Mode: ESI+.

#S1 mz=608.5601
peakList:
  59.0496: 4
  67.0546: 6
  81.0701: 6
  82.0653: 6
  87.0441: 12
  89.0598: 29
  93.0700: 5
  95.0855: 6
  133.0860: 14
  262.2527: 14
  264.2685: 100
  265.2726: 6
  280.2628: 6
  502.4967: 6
Tentatively CCCCCCCCCCCCCC=CC(O)C(COC(C)=O)NC(=O)CCCCCCCCCCCCCCCCC or a related isomer (C38H73NO4, [M+H]+). Estimated probability 0.51. Elutes at 6.8 min.
Possible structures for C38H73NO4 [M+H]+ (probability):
- CCCCCCCCCCCCCC=CC(O)C(COC(C)=O)NC(=O)CCCCCCCCCCCCCCCCC, p=0.24
- CCCCCCCCCCCCCC=CC(O)C(COC(=O)CCC)NC(=O)CCCCCCCCCCCCCCC (in silico), p=0.06
- something else, p=0.70
Assigned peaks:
- 59.0496 C3H7O+
- 67.0546 C5H7+
- 81.0701 C6H9+
- 82.0653 C5H8N+
- 87.0441 C4H7O2+
- 93.0700 C7H9+
- 95.0855 C7H11+
- 262.2527 C18H32N+
- 264.2685 C18H34N+
- 280.2628 C18H34NO+
- 502.4967 C34H64NO+

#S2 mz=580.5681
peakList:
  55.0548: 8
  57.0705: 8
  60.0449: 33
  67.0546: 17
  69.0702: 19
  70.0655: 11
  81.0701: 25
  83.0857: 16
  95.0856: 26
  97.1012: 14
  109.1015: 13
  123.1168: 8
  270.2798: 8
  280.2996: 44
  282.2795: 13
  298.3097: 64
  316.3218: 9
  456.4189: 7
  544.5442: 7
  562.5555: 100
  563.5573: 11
A weak lead: Cer 37:1;O2, C37H73NO3, [M+H]+. Estimated probability 0.63. Elutes at 6.7 min.
Assigned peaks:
- 55.0548 C4H7+
- 57.0705 C4H9+
- 60.0449 C2H6NO+
- 67.0546 C5H7+
- 69.0702 C5H9+
- 70.0655 C4H8N+
- 81.0701 C6H9+
- 83.0857 C6H11+
- 95.0856 C7H11+
- 97.1012 C7H13+
- 109.1015 C8H13+
- 123.1168 C9H15+
- 270.2798 C17H36NO+
- 280.2996 C19H38N+
- 282.2795 C18H36NO+
- 298.3097 C19H40NO+
- 316.3218 C19H42NO2+
- 544.5442 C37H70NO+
- 562.5555 C37H72NO2+

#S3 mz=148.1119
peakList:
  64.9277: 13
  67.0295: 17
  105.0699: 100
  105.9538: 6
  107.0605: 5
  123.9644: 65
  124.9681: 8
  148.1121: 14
Ion formula C10H14N+; adduct and structure open. This scan alone may not settle the call. Estimated probability 0.97. Elutes at 6.8 min.
Assigned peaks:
- 105.0699 C8H9+
- 148.1121 C10H14N+ precursor

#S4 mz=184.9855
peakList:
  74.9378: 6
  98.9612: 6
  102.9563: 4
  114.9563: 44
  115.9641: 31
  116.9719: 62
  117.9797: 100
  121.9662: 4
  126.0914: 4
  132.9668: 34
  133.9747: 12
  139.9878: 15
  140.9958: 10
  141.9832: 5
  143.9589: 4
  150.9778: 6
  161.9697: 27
Likely inorganic or metal-containing ion. Estimated probability 0.80. Elutes at 6.7 min.

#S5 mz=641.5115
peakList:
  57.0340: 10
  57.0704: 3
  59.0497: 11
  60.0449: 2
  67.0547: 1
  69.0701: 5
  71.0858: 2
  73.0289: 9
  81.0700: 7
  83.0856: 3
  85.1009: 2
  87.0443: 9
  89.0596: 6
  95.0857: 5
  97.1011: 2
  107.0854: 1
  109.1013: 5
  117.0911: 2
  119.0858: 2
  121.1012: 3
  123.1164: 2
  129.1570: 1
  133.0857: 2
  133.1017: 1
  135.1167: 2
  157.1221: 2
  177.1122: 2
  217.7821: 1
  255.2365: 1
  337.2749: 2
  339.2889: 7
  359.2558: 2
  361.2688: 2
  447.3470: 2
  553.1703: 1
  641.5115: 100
Tentatively Topostin D (D640), CCCCCCCCCCCCCC(CC(=O)NCC(=O)NC(CO)C(=O)O)OC(=O)CCCCCCCCCCCC(C)C or a related isomer (C36H68N2O7, [M+H]+). Class: Carboxylic acids and derivatives. This scan alone may not settle the call. Estimated probability 0.51. Elutes at 6.8 min.
Assigned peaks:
- 57.0340 C3H5O+
- 57.0704 C4H9+
- 59.0497 C3H7O+
- 60.0449 C2H6NO+
- 67.0547 C5H7+
- 69.0701 C5H9+
- 71.0858 C5H11+
- 73.0289 C3H5O2+
- 81.0700 C6H9+
- 83.0856 C6H11+
- 85.1009 C6H13+
- 87.0443 C4H7O2+
- 95.0857 C7H11+
- 97.1011 C7H13+
- 107.0854 C8H11+
- 109.1013 C8H13+
- 117.0911 C6H13O2+
- 119.0858 C9H11+
- 123.1164 C9H15+
- 133.1017 C10H13+
- 135.1167 C10H15+
- 157.1221 C9H17O2+
- 337.2749 C21H37O3+
- 339.2889 C21H39O3+
- 359.2558 C18H35N2O5+
- 361.2688 C18H37N2O5+
- 641.5115 C36H69N2O7+ precursor

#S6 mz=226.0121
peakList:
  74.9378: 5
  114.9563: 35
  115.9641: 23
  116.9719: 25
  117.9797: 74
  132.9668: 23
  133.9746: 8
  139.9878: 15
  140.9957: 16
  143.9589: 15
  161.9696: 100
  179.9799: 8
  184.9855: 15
Likely inorganic or metal-containing ion. Estimated probability 0.80. Elutes at 6.7 min.

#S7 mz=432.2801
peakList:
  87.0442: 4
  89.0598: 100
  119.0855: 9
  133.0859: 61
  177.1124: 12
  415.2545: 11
[M+NH4]+ of C18H38O10, probably Nonaethylene glycol, OCCOCCOCCOCCOCCOCCOCCOCCOCCO. Class: Organooxygen compounds. Estimated probability 0.87. Elutes at 6.7 min.
Possible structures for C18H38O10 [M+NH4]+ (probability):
- Nonaethylene glycol, OCCOCCOCCOCCOCCOCCOCCOCCOCCO, p=0.87
- something else, p=0.13
Assigned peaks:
- 87.0442 C4H7O2+
- 89.0598 C4H9O2+
- 119.0855 C9H11+
- 133.0859 C6H13O3+
- 177.1124 C8H17O4+
- 415.2545 C18H39O10+

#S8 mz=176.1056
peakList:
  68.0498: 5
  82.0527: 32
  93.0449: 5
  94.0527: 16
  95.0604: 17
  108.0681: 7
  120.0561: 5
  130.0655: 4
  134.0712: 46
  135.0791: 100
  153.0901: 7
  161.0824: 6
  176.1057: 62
By mass alone: 68.0498 C4H6N+. Elutes at 6.5 min.

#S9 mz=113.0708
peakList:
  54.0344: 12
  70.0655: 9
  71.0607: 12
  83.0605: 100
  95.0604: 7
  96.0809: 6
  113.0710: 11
Likely formula C5H8N2O ([M+H]+, ion C5H9N2O+). Estimated probability 0.77. Elutes at 6.6 min.
Assigned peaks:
- 54.0344 C3H4N+
- 70.0655 C4H8N+
- 71.0607 C3H7N2+
- 83.0605 C4H7N2+
- 95.0604 C5H7N2+
- 113.0710 C5H9N2O+ precursor

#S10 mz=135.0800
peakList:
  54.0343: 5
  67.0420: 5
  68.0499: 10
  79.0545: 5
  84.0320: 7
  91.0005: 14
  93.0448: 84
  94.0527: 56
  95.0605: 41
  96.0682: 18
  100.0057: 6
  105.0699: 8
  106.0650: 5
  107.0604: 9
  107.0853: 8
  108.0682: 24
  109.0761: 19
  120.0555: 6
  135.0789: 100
Neutral losses: HCN to 108.0682. By mass alone: 107.0853 C8H11+, 107.0604 C6H7N2+, 106.0650 C7H8N+, 105.0699 C8H9+, 95.0605 C5H7N2+, 93.0448 C5H5N2+, 79.0545 C6H7+, 68.0499 C4H6N+. Elutes at 6.7 min.

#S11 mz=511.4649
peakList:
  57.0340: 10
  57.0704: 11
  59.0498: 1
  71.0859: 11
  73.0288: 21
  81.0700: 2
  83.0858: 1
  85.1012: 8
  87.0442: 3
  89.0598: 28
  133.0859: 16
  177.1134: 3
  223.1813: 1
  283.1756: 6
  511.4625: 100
By mass alone: 89.0598 C4H9O2+, 87.0442 C4H7O2+, 85.1012 C6H13+, 81.0700 C6H9+, 73.0288 C3H5O2+, 71.0859 C5H11+, 57.0704 C4H9+, 57.0340 C3H5O+. Elutes at 6.8 min.

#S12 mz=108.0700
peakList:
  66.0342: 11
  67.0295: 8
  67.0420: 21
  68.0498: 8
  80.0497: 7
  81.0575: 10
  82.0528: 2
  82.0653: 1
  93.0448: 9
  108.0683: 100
By mass alone: 93.0448 C5H5N2+, 80.0497 C5H6N+, 68.0498 C4H6N+, 67.0295 C3H3N2+, 66.0342 C4H4N+. Elutes at 6.9 min.

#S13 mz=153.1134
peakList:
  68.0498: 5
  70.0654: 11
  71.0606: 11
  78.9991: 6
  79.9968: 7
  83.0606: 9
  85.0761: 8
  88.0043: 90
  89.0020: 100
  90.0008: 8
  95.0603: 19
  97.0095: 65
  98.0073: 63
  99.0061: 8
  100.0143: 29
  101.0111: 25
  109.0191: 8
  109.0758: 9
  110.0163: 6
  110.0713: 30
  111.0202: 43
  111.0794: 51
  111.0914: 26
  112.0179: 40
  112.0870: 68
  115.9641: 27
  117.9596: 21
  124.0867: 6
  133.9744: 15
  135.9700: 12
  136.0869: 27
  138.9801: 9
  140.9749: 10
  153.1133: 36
Tentative composition C7H13N4+. Some main peaks are unassigned, so the spectrum may be mixed. Elutes at 6.5 min.

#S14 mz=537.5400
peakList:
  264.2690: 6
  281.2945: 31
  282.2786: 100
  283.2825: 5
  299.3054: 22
[M+H]+ of C34H68N2O2; probably N-[2-(hexadecanoylamino)ethyl]hexadecanamide, CCCCCCCCCCCCCCCC(=O)NCCNC(=O)CCCCCCCCCCCCCCC or a near isomer. Class: Fatty Acyls. Estimated probability 0.72. Elutes at 6.7 min.
Possible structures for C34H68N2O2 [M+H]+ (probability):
- N-[2-(hexadecanoylamino)ethyl]hexadecanamide, CCCCCCCCCCCCCCCC(=O)NCCNC(=O)CCCCCCCCCCCCCCC, p=0.72
- something else, p=0.28
Assigned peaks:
- 264.2690 C18H34N+
- 281.2945 C18H37N2+
- 282.2786 C18H36NO+
- 299.3054 C18H39N2O+

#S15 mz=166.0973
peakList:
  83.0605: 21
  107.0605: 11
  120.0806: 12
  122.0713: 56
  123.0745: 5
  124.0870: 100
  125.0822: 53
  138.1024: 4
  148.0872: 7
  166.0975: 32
Likely formula C8H11N3O ([M+H]+, ion C8H12N3O+). Estimated probability 0.88. Elutes at 6.6 min.
Possible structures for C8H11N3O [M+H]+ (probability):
- N-[(2-methylpyrimidin-4-yl)methyl]acetamide, CC(=O)NCc1ccnc(C)n1, p=0.05
- CC(=O)Cc1cnc(C)nc1N (in silico), p=0.05
- Cc1ncc(CCC=O)c(N)n1 (in silico), p=0.03
- something else, p=0.87
Assigned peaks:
- 83.0605 C4H7N2+
- 107.0605 C6H7N2+
- 122.0713 C6H8N3+
- 124.0870 C6H10N3+
- 138.1024 C7H12N3+
- 148.0872 C8H10N3+
- 166.0975 C8H12N3O+ precursor

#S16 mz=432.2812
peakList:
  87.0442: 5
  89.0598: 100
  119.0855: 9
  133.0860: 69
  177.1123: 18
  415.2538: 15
[M+NH4]+ of C18H38O10, probably Nonaethylene glycol, OCCOCCOCCOCCOCCOCCOCCOCCOCCO. Class: Organooxygen compounds. Estimated probability 0.88. Elutes at 6.9 min.
Possible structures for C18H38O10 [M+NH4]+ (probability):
- Nonaethylene glycol, OCCOCCOCCOCCOCCOCCOCCOCCOCCO, p=0.88
- something else, p=0.12
Assigned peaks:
- 87.0442 C4H7O2+
- 89.0598 C4H9O2+
- 119.0855 C9H11+
- 133.0860 C6H13O3+
- 177.1123 C8H17O4+
- 415.2538 C18H39O10+

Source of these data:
Sample origin: Homo sapiens
Instrument: Q Exactive
Clinical group: healthy
Material: feces
Extract: ethanol-water (9:1)
Method: C18 positive ESI, Q Exactive
Data set: Amerindians UrbanizationGradient
Accession: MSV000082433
